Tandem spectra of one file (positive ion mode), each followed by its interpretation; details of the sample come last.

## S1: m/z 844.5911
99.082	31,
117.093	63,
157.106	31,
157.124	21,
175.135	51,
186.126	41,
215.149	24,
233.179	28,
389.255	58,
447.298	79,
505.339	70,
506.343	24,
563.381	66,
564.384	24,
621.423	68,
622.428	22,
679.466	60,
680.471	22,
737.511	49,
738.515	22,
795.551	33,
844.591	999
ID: By mass alone: 157.124 C9H17O2+, 117.093 C6H13O2+. Retention 603 s.

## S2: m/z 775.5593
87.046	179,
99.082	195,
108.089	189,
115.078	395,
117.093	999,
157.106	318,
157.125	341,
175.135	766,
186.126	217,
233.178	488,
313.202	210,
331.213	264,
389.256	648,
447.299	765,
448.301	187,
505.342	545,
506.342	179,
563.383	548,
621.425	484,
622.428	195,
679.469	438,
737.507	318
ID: By mass alone: 99.082 C6H11O+, 87.046 C4H7O2+. Retention 578 s.

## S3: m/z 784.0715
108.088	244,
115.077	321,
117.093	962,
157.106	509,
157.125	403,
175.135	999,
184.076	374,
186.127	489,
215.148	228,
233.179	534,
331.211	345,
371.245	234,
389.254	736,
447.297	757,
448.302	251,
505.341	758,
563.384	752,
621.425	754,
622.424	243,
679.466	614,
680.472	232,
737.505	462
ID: By mass alone: 117.093 C6H13O2+. Retention 577 s.

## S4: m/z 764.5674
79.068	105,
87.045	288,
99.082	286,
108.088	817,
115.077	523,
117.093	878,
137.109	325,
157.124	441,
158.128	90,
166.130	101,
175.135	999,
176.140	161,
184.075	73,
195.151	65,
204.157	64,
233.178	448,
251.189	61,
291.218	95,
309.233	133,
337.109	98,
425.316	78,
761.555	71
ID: By mass alone: 117.093 C6H13O2+, 115.077 C6H11O2+, 87.045 C4H7O2+. Retention 578 s.

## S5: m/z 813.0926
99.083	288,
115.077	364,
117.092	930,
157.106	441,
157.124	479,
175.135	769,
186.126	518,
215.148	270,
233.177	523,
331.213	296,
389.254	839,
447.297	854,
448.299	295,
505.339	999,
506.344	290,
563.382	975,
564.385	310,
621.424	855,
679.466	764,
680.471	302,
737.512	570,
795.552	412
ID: By mass alone: 115.077 C6H11O2+. Retention 593 s.

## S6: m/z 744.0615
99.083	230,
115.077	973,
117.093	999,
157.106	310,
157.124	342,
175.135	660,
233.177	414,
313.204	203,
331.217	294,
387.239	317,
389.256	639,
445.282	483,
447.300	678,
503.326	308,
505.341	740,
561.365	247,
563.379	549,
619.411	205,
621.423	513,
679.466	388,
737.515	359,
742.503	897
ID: By mass alone: 157.124 C9H17O2+, 115.077 C6H11O2+. Retention 570 s.

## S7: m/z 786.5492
115.077	17 [C6H11O2+],
117.093	46 [C6H13O2+],
157.106	23,
157.124	19 [C9H17O2+],
175.135	33,
184.077	17 [C12H10NO+],
186.126	32,
215.148	16,
233.177	20,
313.202	14,
331.213	17,
389.255	40,
447.297	59,
505.341	55,
506.342	15,
563.380	52,
564.385	14,
621.424	47,
622.427	14,
679.467	41,
737.510	26,
786.549	999 [C44H78NNaO7P+ precursor]
ID: A weak lead: PC O-36:6, C44H78NO7P, [M+Na]+. Another ion of the same compound would help confirm this. Retention 580 s.

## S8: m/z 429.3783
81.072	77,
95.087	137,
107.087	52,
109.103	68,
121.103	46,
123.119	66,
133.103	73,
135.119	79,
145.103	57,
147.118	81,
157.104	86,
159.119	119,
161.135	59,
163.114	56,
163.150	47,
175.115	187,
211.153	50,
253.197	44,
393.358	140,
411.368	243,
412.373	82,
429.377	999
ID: The ion is C29H49O2+. This scan alone may not settle the call. Retention 567 s.

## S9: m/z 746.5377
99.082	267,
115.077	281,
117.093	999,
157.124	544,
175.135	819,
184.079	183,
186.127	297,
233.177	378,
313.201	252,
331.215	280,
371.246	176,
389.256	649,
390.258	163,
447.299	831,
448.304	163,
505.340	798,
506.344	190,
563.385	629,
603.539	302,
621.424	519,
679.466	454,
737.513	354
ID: By mass alone: 115.077 C6H11O2+. Retention 565 s.

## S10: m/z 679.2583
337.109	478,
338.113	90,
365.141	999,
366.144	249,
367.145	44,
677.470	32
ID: Ranked ion formulas (unconfirmed): C33H43O15+ 0.27. Retention 564 s.

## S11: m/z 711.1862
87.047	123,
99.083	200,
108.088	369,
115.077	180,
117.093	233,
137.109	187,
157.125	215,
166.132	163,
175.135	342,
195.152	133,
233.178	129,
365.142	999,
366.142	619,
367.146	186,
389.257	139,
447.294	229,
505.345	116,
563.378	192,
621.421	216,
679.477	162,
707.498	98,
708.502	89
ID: By mass alone: 137.109 C8H13N2+, 117.093 C6H13O2+, 115.077 C6H11O2+. Retention 574 s.

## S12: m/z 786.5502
115.077	17 [C6H11O2+],
117.093	54,
157.108	32,
175.135	50,
184.075	79,
186.127	32,
233.178	35,
273.190	16,
313.202	16,
331.214	18,
389.255	62,
447.295	63,
448.305	23,
505.342	64,
506.341	19,
563.383	52,
621.424	46,
622.433	17 [C37H62NNaO3P+],
679.467	44,
680.475	18,
737.509	29,
786.550	999 [C44H78NNaO7P+ precursor]
ID: Tentative composition C44H78NNaO7P+. Another ion of the same compound would help confirm this. Retention 575 s.

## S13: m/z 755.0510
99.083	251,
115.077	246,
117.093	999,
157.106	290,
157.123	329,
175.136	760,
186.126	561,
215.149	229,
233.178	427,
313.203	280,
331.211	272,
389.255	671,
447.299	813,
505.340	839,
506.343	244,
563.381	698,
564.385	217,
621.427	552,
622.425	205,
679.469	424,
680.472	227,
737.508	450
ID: By mass alone: 117.093 C6H13O2+, 115.077 C6H11O2+. Retention 566 s.

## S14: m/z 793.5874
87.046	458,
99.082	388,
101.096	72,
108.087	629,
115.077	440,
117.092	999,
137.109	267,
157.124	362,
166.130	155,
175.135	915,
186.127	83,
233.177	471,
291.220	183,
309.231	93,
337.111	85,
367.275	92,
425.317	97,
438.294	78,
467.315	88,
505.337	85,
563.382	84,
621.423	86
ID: By mass alone: 115.077 C6H11O2+, 99.082 C6H11O+. Retention 591 s.

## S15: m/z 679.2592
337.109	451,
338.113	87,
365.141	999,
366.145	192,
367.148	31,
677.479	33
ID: Ranked ion formulas (unconfirmed): C33H43O15+ 0.36. Retention 568 s.

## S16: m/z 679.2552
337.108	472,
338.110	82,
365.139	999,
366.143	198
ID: Ranked ion formulas (unconfirmed): C40H39O10+ 0.15. Retention 601 s.

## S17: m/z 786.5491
99.083	21,
115.076	17 [C6H11O2+],
117.092	58 [C6H13O2+],
157.107	27,
157.123	23 [C9H17O2+],
175.136	40,
184.076	37 [C12H10NO+],
186.127	29,
215.147	17,
233.179	17,
331.213	22,
389.255	56,
447.298	58,
505.340	61,
506.348	19,
563.382	52,
564.387	16,
621.427	41,
679.468	44,
737.508	31,
738.524	16,
786.549	999 [C44H78NNaO7P+ precursor]
ID: Probably PC O-36:6, C44H78NO7P, as [M+Na]+. Another ion of the same compound would help confirm this. Retention 577 s.

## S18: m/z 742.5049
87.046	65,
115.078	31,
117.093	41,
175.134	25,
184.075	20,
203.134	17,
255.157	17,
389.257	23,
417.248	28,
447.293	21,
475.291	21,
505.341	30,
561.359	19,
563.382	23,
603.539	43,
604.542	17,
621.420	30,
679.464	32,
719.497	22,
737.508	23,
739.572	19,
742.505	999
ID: By mass alone: 117.093 C6H13O2+. Retention 574 s.

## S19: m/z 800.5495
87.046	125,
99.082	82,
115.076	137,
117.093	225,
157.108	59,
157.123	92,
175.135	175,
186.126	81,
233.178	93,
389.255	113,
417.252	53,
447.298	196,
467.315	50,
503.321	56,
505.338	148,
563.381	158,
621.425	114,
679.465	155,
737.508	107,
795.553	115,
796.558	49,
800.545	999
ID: By mass alone: 117.093 C6H13O2+, 99.082 C6H11O+. Retention 596 s.

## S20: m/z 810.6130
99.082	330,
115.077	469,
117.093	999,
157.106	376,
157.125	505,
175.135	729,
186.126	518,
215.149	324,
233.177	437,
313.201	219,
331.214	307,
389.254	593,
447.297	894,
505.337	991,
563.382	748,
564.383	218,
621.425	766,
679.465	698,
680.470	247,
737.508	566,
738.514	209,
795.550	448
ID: By mass alone: 117.093 C6H13O2+, 115.077 C6H11O2+. Retention 595 s.

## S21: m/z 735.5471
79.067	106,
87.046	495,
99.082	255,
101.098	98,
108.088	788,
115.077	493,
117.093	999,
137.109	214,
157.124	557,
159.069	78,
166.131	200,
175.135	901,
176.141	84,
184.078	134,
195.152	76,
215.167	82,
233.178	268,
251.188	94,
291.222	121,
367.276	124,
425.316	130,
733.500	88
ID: Tentative composition C42H76N2O6P+. This scan alone may not settle the call. Some main peaks are unassigned, so the spectrum may be mixed. Retention 566 s.

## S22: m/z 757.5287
115.077	12 [C6H11O2+],
117.093	49,
157.106	22,
157.126	20,
175.136	34,
184.076	19 [C12H10NO+],
186.128	27 [C13H16N+],
215.149	14 [C12H20N2Na+],
233.178	25,
389.254	46,
447.299	51,
505.340	45,
506.346	12,
563.383	44,
564.386	13,
621.426	35,
622.427	12,
679.468	36,
680.471	15,
737.508	21,
738.516	12,
757.528	999 [C42H75N2NaO6P+ precursor]
ID: Tentative composition C42H75N2NaO6P+. Another ion of the same compound would help confirm this. Retention 565 s.

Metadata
Organism: Homo sapiens
Acquired on: maXis
Preparation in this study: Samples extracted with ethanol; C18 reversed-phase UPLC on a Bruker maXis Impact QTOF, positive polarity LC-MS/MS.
Material: oral cavity swab
Method: C18 RP-UPLC maXis Impact positive mode
Clinical group: healthy late preterm infant
MassIVE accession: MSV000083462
